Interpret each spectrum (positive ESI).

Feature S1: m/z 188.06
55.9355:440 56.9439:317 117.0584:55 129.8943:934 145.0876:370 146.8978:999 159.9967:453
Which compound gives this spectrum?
Reads as inorganic or metal-containing ion. This scan alone may not settle the call. (p = 0.78). RT 9.1 min.

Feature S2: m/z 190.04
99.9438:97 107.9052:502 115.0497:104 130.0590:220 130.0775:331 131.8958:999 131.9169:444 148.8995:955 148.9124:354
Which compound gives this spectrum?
Reads as inorganic or metal-containing ion. This scan alone may not settle the call. (p = 0.78). RT 9.1 min.

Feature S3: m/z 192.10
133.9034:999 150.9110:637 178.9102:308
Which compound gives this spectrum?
Reads as inorganic or metal-containing ion. This scan alone may not settle the call. (p = 0.78). RT 9.1 min.

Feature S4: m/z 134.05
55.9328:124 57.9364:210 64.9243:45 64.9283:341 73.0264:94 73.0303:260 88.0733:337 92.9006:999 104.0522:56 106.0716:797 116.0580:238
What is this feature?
Reads as inorganic or metal-containing ion. This scan alone may not settle the call. (p = 0.78). RT 9.1 min.

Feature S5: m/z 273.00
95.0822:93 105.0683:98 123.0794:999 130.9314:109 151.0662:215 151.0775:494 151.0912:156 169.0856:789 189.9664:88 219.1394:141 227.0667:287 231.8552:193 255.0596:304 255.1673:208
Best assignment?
Reads as inorganic or metal-containing ion. This scan alone may not settle the call. (p = 0.78). RT 9.1 min.

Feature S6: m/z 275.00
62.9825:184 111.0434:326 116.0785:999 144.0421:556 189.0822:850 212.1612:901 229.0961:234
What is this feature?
Reads as inorganic or metal-containing ion. This scan alone may not settle the call. (p = 0.78). RT 9.1 min.

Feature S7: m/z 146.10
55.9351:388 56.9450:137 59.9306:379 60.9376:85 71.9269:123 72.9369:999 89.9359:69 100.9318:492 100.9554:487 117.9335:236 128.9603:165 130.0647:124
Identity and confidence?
Reads as inorganic or metal-containing ion. (p = 0.80). RT 9.1 min.

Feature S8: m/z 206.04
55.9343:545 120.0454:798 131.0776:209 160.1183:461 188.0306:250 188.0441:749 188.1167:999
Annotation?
Reads as inorganic or metal-containing ion. This scan alone may not settle the call. (p = 0.78). RT 9.1 min.

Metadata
Organism: Mus musculus
Instrument: ABI Sciex 5600 TripleTOF
This injection: material: serum; genotype: wild type; treatment: none (chow diet); chromatography: Reversed phase; ACQUITY UPLC BEH C18 (100 x 2.1mm,1.7um)
Study: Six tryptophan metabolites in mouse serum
